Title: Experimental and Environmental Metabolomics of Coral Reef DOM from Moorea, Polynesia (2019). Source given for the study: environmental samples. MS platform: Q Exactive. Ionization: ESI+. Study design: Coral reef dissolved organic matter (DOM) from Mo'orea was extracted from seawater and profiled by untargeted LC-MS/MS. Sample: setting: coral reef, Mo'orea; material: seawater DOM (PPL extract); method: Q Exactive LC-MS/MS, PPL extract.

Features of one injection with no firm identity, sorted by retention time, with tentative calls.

MsmsSpectrum(spectrum_id="F1", retention_time_s=301, selected_ion_mz=740.4642, z="1+", peakList=[(89.0598, 100, "C4H9O2+ (*CCOCCO)"), (133.0860, 61, "C6H13O3+ (*CCOCCOCCO)"), (87.0442, 20, "C4H7O2+"), (177.1123, 15, "C8H17O4+ (*CCOCCOCCOCCO)"), (131.0703, 5, "C6H11O3+")])
Call: [M+NH4]+ of C32H66O17, probably HO-PEG16-OH, OCCOCCOCCOCCOCCOCCOCCOCCOCCOCCOCCOCCOCCOCCOCCOCCO. Likely class: Organooxygen compounds. Estimated probability 0.84.
Possible structures for C32H66O17 [M+NH4]+ (probability): 84% HO-PEG16-OH, OCCOCCOCCOCCOCCOCCOCCOCCOCCOCCOCCOCCOCCOCCOCCOCCO; 16% something else

MsmsSpectrum(spectrum_id="F2", retention_time_s=304, selected_ion_mz=227.1279, z="1+", peakList=[(100.1121, 100), (151.0756, 75, "C9H11O2+"), (109.0649, 56, "C7H9O+"), (227.1278, 52, "precursor"), (209.1664, 29), (125.0962, 28, "C8H13O+"), (209.1175, 24, "C12H17O3+"), (107.0856, 21, "C8H11+"), (123.0805, 20, "C8H11O+"), (149.0963, 19, "C10H13O+"), (121.1013, 16, "C9H13+"), (191.1068, 15, "C12H15O2+"), (97.1013, 14, "C7H13+"), (167.1068, 13, "C10H15O2+"), (163.1118, 13, "C11H15O+"), (159.1171, 12), (99.0441, 12, "C5H7O2+"), (181.1223, 11, "C11H17O2+"), (135.0806, 10, "C9H11O+"), (93.0700, 10, "C7H9+"), (169.0861, 10, "C9H13O3+"), (189.1124, 10, "C9H17O4+")])
Call: Ion formula C12H19O4+; adduct and structure open. Estimated probability 1.00.

MsmsSpectrum(spectrum_id="F3", retention_time_s=305, selected_ion_mz=268.1909, peakList=[(205.1226, 100, "C13H17O2+"), (163.1120, 34, "C11H15O+"), (123.0805, 26, "C8H11O+"), (232.1418, 25), (95.0492, 23, "C6H7O+"), (250.1518, 20), (233.1181, 18), (95.0856, 14, "C7H11+"), (187.1118, 14, "C13H15O+"), (109.0650, 13, "C7H9O+"), (127.0755, 12, "C7H11O2+"), (204.1473, 12), (251.1275, 12), (137.0599, 11, "C8H9O2+"), (190.1316, 9), (99.0442, 9, "C5H7O2+"), (103.0752, 8, "C5H11O2+"), (107.0858, 8, "C8H11+"), (145.1014, 8, "C11H13+"), (223.1329, 7, "C13H19O3+"), (214.1312, 7), (159.1168, 7, "C12H15+")])
Call: Likely formula C15H22O3 ([M+NH4]+, ion C15H26NO3+). Estimated probability 0.84.

MsmsSpectrum(spectrum_id="F4", retention_time_s=306, selected_ion_mz=518.3175, z="1+", peakList=[(89.0598, 100, "C4H9O2+"), (133.0861, 66, "C6H13O3+"), (127.0755, 37, "C7H11O2+"), (87.0442, 30, "C4H7O2+"), (103.0390, 29, "C4H7O3+"), (157.0861, 20, "C8H13O3+"), (114.0916, 16), (201.1124, 15, "C10H17O4+"), (483.2804, 15, "C22H43O11+"), (99.0805, 14, "C6H11O+"), (177.1120, 12, "C8H17O4+"), (109.0650, 11, "C7H9O+"), (99.0440, 10, "C5H7O2+"), (174.1487, 8, "C9H20NO2+"), (236.1854, 8, "C11H26NO4+"), (501.2894, 8), (131.0703, 8, "C6H11O3+"), (95.0492, 8, "C6H7O+"), (81.0701, 8, "C6H9+"), (111.0439, 7, "C6H7O2+"), (137.0604, 7, "C8H9O2+"), (143.1066, 7, "C8H15O2+")])
Call: Likely formula C22H44O12 ([M+NH4]+, ion C22H48NO12+). Estimated probability 0.87.

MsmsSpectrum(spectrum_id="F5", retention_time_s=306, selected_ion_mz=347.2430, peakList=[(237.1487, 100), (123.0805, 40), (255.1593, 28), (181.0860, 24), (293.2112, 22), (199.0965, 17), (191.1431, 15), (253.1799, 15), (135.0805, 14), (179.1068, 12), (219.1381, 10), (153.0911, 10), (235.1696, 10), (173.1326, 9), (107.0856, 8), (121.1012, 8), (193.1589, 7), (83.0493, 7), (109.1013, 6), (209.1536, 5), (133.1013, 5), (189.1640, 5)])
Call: Likely formula C18H34O6 ([M+H]+, ion C18H35O6+). Much of the strong signal is not assigned to this ion.

MsmsSpectrum(spectrum_id="F6", retention_time_s=309, selected_ion_mz=236.1129, z="1+", peakList=[(159.0654, 100, "C7H11O4+"), (101.0598, 45, "C5H9O2+"), (102.0632, 36), (174.1490, 13), (156.1385, 6)])
Call: [M+NH4]+ of C9H14O6, probably triacetin, CC(=O)OCC(COC(C)=O)OC(C)=O. Estimated probability 0.71.
Possible structures for C9H14O6 [M+NH4]+ (probability): 71% triacetin, CC(=O)OCC(COC(C)=O)OC(C)=O; 6% 1,1-diacetyloxypropan-2-yl acetate, CC(=O)OC(C)C(OC(C)=O)OC(C)=O; 23% something else

MsmsSpectrum(spectrum_id="F7", retention_time_s=310, selected_ion_mz=679.5120, z="1+", peakList=[(679.5123, 100, "precursor"), (114.0915, 62, "C6H12NO+"), (209.1650, 44, "C12H21N2O+"), (661.5020, 30, "C36H65N6O5+"), (322.2493, 29, "C18H32N3O2+"), (228.1597, 22, "C12H22NO3+"), (96.0809, 16, "C6H10N+"), (226.1917, 13, "C12H24N3O+"), (435.3333, 13, "C24H43N4O3+"), (548.4174, 12, "C30H54N5O4+"), (341.2440, 10, "C18H33N2O4+"), (339.2759, 9, "C18H35N4O2+"), (113.1074, 7, "C6H13N2+"), (227.1757, 6, "C12H23N2O2+"), (452.3602, 5, "C24H46N5O3+"), (566.4281, 5, "C30H56N5O5+"), (321.2651, 4, "C18H33N4O+"), (208.1812, 3, "C12H22N3+"), (340.2599, 3, "C18H34N3O3+"), (434.3498, 3, "C24H44N5O2+"), (454.3289, 3, "C24H44N3O5+"), (210.1490, 2, "C12H20NO2+")])
Call: Tentative composition C36H67N6O6+. This scan alone may not settle the call. Estimated probability 0.88.

MsmsSpectrum(spectrum_id="F8", retention_time_s=311, selected_ion_mz=340.2597, peakList=[(114.0915, 100, "C6H12NO+"), (209.1651, 13, "C12H21N2O+"), (96.0808, 11, "C6H10N+"), (331.2545, 10), (322.2489, 8, "C18H32N3O2+"), (340.2559, 8, "precursor"), (113.1074, 7, "C6H13N2+"), (228.1597, 7, "C12H22NO3+"), (226.1915, 5, "C12H24N3O+"), (323.1487, 5), (305.1381, 5)])
Call: Likely formula C18H33N3O3 ([M+H]+, ion C18H34N3O3+). Estimated probability 0.89.
Possible structures for C18H33N3O3 [M+H]+ (probability): 25% O=C1CCCCCNC(=O)CCCCCNC(=O)CCCCCN1; 75% something else

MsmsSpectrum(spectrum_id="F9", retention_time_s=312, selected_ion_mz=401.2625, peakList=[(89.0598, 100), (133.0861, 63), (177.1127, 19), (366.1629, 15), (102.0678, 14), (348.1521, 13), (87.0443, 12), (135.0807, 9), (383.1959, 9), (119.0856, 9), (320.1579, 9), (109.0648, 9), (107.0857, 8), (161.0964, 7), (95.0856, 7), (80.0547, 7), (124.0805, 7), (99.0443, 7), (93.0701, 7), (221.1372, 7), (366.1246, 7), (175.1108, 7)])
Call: Fragments with one fitting formula: 135.0807 C9H11O+, 133.0861 C6H13O3+, 119.0856 C9H11+, 109.0648 C7H9O+, 107.0857 C8H11+, 99.0443 C5H7O2+, 95.0856 C7H11+, 93.0701 C7H9+, 89.0598 C4H9O2+, 87.0443 C4H7O2+. Possible markers: 133.0861 (polyethylene glycol unit), 89.0598 (polyethylene glycol unit).

MsmsSpectrum(spectrum_id="F10", retention_time_s=312, selected_ion_mz=388.2696, z="1+", peakList=[(251.1283, 100), (307.1911, 64, "C18H27O4+"), (353.1599, 64), (335.1491, 58), (233.1178, 56), (289.1803, 51, "C18H25O3+"), (307.1543, 50), (165.0913, 49, "C10H13O2+"), (249.1488, 48), (267.1593, 46), (353.1225, 45), (289.1439, 40), (109.0651, 40, "C7H9O+"), (147.0806, 39, "C10H11O+"), (205.1226, 37, "C13H17O2+"), (307.1181, 37), (119.0857, 34, "C9H11+"), (325.1302, 34), (153.0912, 33, "C9H13O2+"), (209.1175, 33, "C12H17O3+"), (317.1387, 33), (193.0860, 31, "C11H13O3+")])
Call: Tentative composition C20H38NO6+. This scan alone may not settle the call. Estimated probability 0.74.

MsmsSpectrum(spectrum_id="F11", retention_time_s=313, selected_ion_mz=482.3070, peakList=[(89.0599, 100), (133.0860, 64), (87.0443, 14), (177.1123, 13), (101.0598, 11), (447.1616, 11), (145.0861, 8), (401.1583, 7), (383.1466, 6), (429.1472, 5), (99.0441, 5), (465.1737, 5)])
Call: Fragments with one fitting formula: 145.0861 C7H13O3+, 133.0860 C6H13O3+, 101.0598 C5H9O2+, 99.0441 C5H7O2+, 89.0599 C4H9O2+, 87.0443 C4H7O2+. Possible markers: 133.0860 (polyethylene glycol unit), 89.0599 (polyethylene glycol unit). Tentative formulas, best first: C23H49NO5PS+ (61% of fragment height).

MsmsSpectrum(spectrum_id="F12", retention_time_s=314, selected_ion_mz=358.2955, z="1+", peakList=[(174.1854, 100, "C10H24NO+"), (167.1068, 67, "C10H15O2+"), (85.0650, 48, "C5H9O+"), (358.2930, 28, "precursor"), (107.0856, 28, "C8H11+"), (149.0963, 24, "C10H13O+"), (109.0649, 23, "C7H9O+"), (121.1013, 17, "C9H13+"), (125.0963, 13, "C8H13O+"), (198.0795, 12), (323.1468, 10), (131.0856, 9, "C10H11+"), (229.1630, 9), (305.1730, 9), (305.1361, 9), (287.1624, 7), (123.0805, 7, "C8H11O+"), (95.0856, 7, "C7H11+"), (139.1120, 6, "C9H15O+"), (81.0701, 6, "C6H9+"), (97.1013, 6, "C7H13+"), (277.1419, 6)])
Call: Tentative composition C20H40NO4+. The call may need more than this one scan. Estimated probability 0.63.

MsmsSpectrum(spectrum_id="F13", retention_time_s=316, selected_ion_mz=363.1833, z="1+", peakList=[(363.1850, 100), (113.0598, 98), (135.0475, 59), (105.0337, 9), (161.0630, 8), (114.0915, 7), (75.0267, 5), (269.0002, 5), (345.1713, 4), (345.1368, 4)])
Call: Fragments with one fitting formula: 114.0915 C6H12NO+, 113.0598 C6H9O2+. Tentative formulas, best first: C17H31O6S+ (77% of fragment height).

MsmsSpectrum(spectrum_id="F14", retention_time_s=316, selected_ion_mz=325.2011, z="1+", peakList=[(233.1174, 100), (119.0857, 94, "C9H11+"), (205.1225, 80, "C13H17O2+"), (147.0806, 79, "C10H11O+"), (187.1119, 70), (165.0912, 65, "C10H13O2+"), (249.1487, 63, "C15H21O3+"), (159.1171, 63, "C12H15+"), (251.1278, 60, "C14H19O4+"), (193.0861, 52, "C11H13O3+"), (289.1801, 51, "C18H25O3+"), (203.1434, 47, "C14H19O+"), (145.1014, 47, "C11H13+"), (107.0857, 47, "C8H11+"), (191.1067, 45, "C12H15O2+"), (231.1383, 35, "C15H19O2+"), (169.1011, 29, "C13H13+"), (173.0964, 29, "C12H13O+"), (133.1012, 29, "C10H13+"), (135.0804, 29, "C9H11O+"), (271.1696, 28, "C18H23O2+"), (105.0699, 27, "C8H9+")])
Call: Ion formula C18H29O5+; adduct and structure open. Estimated probability 0.99.

MsmsSpectrum(spectrum_id="F15", retention_time_s=324, selected_ion_mz=212.1759, z="1+", peakList=[(170.1541, 100, "C10H20NO+"), (212.1760, 84, "precursor"), (152.1436, 42, "C10H18N+")])
Call: Likely formula C11H21N3O ([M+H]+, ion C11H22N3O+). Estimated probability 0.82.

MsmsSpectrum(spectrum_id="F16", retention_time_s=326, selected_ion_mz=207.1592, z="1+", peakList=[(89.0598, 100, "C4H9O2+"), (133.0860, 14, "C6H13O3+"), (161.0963, 11), (149.0963, 11), (151.0966, 10, "C6H15O4+"), (101.0962, 9, "C6H13O+"), (189.1276, 8), (83.0857, 7, "C6H11+"), (147.1170, 6), (119.0857, 6, "C9H11+"), (107.0856, 5, "C8H11+"), (189.0908, 5), (147.0807, 4), (133.1011, 4)])
Call: Tentatively Triethylene glycol monobutyl ether, CCCCOCCOCCOCCO or a related isomer (C10H22O4, [M+H]+). Likely class: Organooxygen compounds. Estimated probability 0.63.

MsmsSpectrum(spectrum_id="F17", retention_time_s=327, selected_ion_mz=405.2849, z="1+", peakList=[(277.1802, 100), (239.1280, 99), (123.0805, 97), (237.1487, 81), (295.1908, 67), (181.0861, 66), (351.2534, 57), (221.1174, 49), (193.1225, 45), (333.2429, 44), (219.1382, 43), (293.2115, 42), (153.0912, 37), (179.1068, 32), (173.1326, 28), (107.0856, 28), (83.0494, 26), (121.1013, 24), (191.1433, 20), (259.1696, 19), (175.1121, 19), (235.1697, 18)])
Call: Neutral losses: 3 H2O to 351.2534. Fragments with one fitting formula: 173.1326 C13H17+, 153.0912 C9H13O2+, 123.0805 C8H11O+, 121.1013 C9H13+, 107.0856 C8H11+, 83.0494 C5H7O+. Tentative formulas, best first: C21H41O7+ (70% of fragment height).

MsmsSpectrum(spectrum_id="F18", retention_time_s=328, selected_ion_mz=365.1939, z="1+", peakList=[(365.1942, 100, "precursor"), (347.1844, 12), (307.1520, 10, "C15H24NaO5+"), (329.1745, 2), (99.0441, 2, "C5H7O2+"), (301.1441, 2), (109.0649, 2, "C7H9O+"), (107.0855, 1, "C8H11+"), (135.0805, 1, "C9H11O+"), (255.1379, 1, "C17H19O2+"), (347.1493, 1), (133.1011, 1, "C10H13+"), (329.1384, 1), (161.0961, 1, "C11H13O+"), (283.1337, 1), (157.1011, 1, "C12H13+"), (93.0699, 1, "C7H9+"), (105.0702, 1, "C8H9+"), (321.1684, 1, "C16H26NaO5+"), (145.1012, 1, "C11H13+"), (95.0493, 1, "C6H7O+"), (119.0855, 1, "C9H11+")])
Call: Likely formula C18H30O6 ([M+Na]+, ion C18H30NaO6+). Estimated probability 0.93.

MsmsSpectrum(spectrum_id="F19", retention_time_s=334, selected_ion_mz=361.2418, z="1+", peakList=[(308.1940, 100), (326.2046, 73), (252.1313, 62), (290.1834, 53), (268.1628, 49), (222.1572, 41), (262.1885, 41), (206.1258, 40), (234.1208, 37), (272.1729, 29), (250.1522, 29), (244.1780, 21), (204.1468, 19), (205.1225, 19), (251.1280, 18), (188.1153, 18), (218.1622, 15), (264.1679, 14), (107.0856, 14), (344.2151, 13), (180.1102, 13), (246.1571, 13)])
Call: Tentative composition C18H34NO6+. What was isolated is the M+1 isotope of that ion.

MsmsSpectrum(spectrum_id="F20", retention_time_s=334, selected_ion_mz=326.2540, peakList=[(117.0911, 100, "C6H13O2+"), (309.2274, 46, "C15H33O6+"), (175.1331, 32, "C9H19O3+"), (193.1436, 7, "C9H21O4+"), (233.1749, 6, "C12H25O4+"), (115.0755, 6, "C6H11O2+"), (309.1332, 5), (291.1229, 5), (99.0806, 4, "C6H11O+")])
Call: Tentatively PPG (5), CC(O)COC(C)COC(C)COC(C)COC(C)CO or a related isomer (C15H32O6, [M+NH4]+). Likely class: Organooxygen compounds. Estimated probability 0.55.
Possible structures for C15H32O6 [M+NH4]+ (probability): 32% PPG (5), CC(O)COC(C)COC(C)COC(C)COC(C)CO; 22% OCCCOCCCOCCCOCCCOCCCO; 6% CC(O)COCC(C)OCC(C)OCC(C)OCC(C)O (in silico); 4% CC(O)COC(C)COCC(C)OCC(C)OCC(C)O; 3% CC(O)COCC(C)OC(C)COCC(C)OC(C)CO; 33% something else

MsmsSpectrum(spectrum_id="F21", retention_time_s=336, selected_ion_mz=330.2277, z="1+", peakList=[(295.1544, 100), (277.1440, 96), (249.1492, 93, "C15H21O3+"), (267.1606, 72), (183.1018, 68, "C10H15O3+"), (153.0913, 52, "C9H13O2+"), (107.0858, 51, "C8H11+"), (99.0442, 45, "C5H7O2+"), (231.1381, 44, "C15H19O2+"), (135.0805, 43, "C9H11O+"), (123.0805, 42, "C8H11O+"), (139.0755, 39, "C8H11O2+"), (295.1180, 38), (165.0913, 38, "C10H13O2+"), (109.0649, 36, "C7H9O+"), (109.1013, 33, "C8H13+"), (203.1436, 32, "C14H19O+"), (217.1223, 32, "C14H17O2+"), (167.1069, 31, "C10H15O2+"), (121.1013, 31, "C9H13+"), (137.0959, 30, "C9H13O+"), (191.1068, 28)])
Call: Tentative composition C17H32NO5+. Estimated probability 0.88.

MsmsSpectrum(spectrum_id="F22", retention_time_s=340, selected_ion_mz=680.4432, z="1+", peakList=[(89.0598, 100, "C4H9O2+"), (133.0860, 75, "C6H13O3+"), (99.0805, 21, "C6H11O+"), (177.1123, 19, "C8H17O4+"), (87.0442, 18, "C4H7O2+"), (663.4166, 10, "C30H63O15+"), (143.1068, 6, "C8H15O2+"), (81.0701, 6, "C6H9+"), (131.0704, 5, "C6H11O3+"), (283.1753, 5, "C12H27O7+"), (239.1492, 4, "C10H23O6+")])
Call: Tentatively OCCOCCOCCOCCOCCOCCOCCCCOCCOCCOCCOCCOCCOCCOCCO or a related isomer (C30H62O15, [M+NH4]+). Likely class: Organooxygen compounds. Estimated probability 0.52.
Possible structures for C30H62O15 [M+NH4]+ (probability): 30% CCOCCOCCOCCOCCOCCOCCOCCOCCOCCOCCOCCOCCOCCOCCO; 17% OCCOCCOCCOCCOCCOCCOCCCCOCCOCCOCCOCCOCCOCCOCCO; 53% something else
